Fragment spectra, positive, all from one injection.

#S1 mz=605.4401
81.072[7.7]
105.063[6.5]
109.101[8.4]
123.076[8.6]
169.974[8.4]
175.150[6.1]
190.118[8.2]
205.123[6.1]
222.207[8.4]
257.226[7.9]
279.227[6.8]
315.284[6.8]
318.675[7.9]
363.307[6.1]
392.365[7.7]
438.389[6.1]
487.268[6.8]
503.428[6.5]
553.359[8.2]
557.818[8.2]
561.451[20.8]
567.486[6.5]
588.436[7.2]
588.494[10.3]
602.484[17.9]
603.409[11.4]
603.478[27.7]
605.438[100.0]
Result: Mass differences fit CO2 to 561.451. Small ions: 109.101 C8H13+. RT = 11.9 min

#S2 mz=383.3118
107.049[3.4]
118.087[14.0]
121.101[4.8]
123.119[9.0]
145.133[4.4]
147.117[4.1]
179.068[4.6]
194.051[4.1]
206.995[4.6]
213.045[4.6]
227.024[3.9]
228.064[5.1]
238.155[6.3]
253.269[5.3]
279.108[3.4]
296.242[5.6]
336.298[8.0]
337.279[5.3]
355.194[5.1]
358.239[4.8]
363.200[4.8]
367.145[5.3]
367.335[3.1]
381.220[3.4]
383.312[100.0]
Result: Small ions: 147.117 C11H15+, 118.087 C5H12NO2+. RT = 10.1 min

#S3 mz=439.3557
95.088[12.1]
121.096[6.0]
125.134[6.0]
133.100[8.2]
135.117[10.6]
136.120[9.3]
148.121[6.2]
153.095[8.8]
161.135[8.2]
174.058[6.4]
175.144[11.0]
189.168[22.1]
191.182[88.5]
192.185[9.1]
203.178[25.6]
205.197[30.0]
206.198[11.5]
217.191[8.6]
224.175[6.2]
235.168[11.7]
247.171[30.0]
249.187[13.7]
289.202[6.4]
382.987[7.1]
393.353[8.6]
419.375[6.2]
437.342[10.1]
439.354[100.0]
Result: Composition C30H47O2+; not identified further. RT = 10.5 min

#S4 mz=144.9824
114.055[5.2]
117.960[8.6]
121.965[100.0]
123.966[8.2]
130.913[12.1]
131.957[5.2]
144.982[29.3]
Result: Reads as inorganic or metal-containing ion. (p = 0.80). RT = 11.2 min

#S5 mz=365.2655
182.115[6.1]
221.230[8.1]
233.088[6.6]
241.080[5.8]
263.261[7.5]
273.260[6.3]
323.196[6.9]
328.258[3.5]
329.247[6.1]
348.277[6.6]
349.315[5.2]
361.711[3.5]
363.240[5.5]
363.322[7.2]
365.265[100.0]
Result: Tentative composition C20H38NaO4+. Another ion of the same compound would help confirm this. RT = 10.8 min

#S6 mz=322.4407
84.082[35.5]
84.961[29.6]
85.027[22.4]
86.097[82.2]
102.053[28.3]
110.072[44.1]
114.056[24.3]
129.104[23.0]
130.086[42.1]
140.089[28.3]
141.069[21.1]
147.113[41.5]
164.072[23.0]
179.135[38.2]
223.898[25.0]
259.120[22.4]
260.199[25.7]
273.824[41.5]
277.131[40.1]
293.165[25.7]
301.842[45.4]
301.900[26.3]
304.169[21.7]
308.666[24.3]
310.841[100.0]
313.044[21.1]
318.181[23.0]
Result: Small ions: 114.056 C5H8NO2+, 86.097 C5H12N+, 84.082 C5H10N+. Often a marker: 86.097 (leucine or isoleucine immonium), 84.082 (lysine or pipecolate immonium); isomers are possible. RT = 15.0 min

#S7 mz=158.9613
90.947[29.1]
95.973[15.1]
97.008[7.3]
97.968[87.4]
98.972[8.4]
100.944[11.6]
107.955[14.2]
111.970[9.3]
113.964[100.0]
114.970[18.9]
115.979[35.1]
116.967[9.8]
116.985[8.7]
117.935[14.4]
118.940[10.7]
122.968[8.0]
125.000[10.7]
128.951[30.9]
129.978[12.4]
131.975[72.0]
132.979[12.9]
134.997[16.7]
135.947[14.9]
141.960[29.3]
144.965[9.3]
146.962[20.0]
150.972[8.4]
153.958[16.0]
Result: Reads as inorganic or metal-containing ion. (p = 0.80). RT = 15.0 min

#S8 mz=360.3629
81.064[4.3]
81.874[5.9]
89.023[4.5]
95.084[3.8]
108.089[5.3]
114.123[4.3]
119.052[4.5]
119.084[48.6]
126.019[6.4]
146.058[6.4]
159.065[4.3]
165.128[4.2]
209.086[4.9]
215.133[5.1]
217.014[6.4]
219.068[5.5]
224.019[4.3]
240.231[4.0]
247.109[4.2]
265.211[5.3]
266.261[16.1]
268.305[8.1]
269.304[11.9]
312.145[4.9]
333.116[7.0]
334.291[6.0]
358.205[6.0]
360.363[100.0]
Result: Tentative composition C25H46N+. RT = 10.0 min

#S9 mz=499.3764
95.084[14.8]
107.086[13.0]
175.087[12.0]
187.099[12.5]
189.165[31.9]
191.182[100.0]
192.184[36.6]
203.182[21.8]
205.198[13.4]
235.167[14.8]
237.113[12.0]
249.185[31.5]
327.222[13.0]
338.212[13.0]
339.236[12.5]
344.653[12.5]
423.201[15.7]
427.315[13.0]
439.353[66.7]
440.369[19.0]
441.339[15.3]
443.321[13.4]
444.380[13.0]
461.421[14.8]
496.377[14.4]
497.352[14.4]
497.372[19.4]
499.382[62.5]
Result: Tentative composition C32H51O4+. Some main peaks are unassigned, so the spectrum may be mixed. RT = 10.7 min

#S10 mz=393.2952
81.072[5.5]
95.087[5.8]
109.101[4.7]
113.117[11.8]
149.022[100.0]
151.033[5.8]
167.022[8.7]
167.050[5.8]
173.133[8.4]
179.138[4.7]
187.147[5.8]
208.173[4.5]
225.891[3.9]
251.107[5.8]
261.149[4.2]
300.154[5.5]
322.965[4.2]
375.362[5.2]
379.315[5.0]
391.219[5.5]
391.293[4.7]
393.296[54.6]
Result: C22H42NaO4+; most likely C22H42O4 as [M+Na]+. No structure assigned. A better scan would help confirm this. (p = 0.75). RT = 11.6 min.
Peak formulas, by exact mass: 95.087 C7H11+; 109.101 C8H13+; 173.133 C13H17+
Possible structures for C22H42O4 [M+Na]+ (probability): Dioctyl adipate, CCCCCCCCOC(=O)CCCCC(=O)OCCCCCCCC, p=0.16; not listed, p=0.84

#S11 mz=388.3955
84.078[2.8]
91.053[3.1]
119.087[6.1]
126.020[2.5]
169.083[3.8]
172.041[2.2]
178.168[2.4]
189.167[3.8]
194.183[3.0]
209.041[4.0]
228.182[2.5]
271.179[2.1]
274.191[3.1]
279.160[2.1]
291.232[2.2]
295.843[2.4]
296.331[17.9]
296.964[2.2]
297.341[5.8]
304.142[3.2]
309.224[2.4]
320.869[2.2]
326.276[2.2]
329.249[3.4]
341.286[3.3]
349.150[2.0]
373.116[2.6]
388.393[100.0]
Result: Tentatively N-Benzyldimethylstearyl ammonium, CCCCCCCCCCCCCCCCCC[N+](C)(C)Cc1ccccc1 or a related isomer (C27H50N, [M]+). RT = 10.3 min

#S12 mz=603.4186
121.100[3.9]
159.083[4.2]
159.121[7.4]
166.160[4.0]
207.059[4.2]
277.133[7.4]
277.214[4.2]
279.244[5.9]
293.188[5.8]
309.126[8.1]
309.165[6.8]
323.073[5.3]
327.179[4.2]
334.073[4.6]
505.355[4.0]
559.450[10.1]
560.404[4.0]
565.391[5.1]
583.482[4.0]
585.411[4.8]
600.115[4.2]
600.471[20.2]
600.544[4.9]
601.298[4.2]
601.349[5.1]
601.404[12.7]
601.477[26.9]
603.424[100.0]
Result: Mass differences fit H2O to 585.411. Small ions: 166.160 C11H20N+. RT = 11.1 min

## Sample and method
Source: Mus musculus
MS platform: maXis
This injection: treatment: high-fat diet; health: NASH, obesity, HCC, no IgA, ABX; genotype: Iga knockout; material: feces; antibiotics: ampicillin, vancomycin, neomycin, metronidazole; extract: ethanol-water (9:1); method: reverse phase C18, ESI positive, maXis Impact HD; strain: C57Bl/6; time: 11 months
Dataset: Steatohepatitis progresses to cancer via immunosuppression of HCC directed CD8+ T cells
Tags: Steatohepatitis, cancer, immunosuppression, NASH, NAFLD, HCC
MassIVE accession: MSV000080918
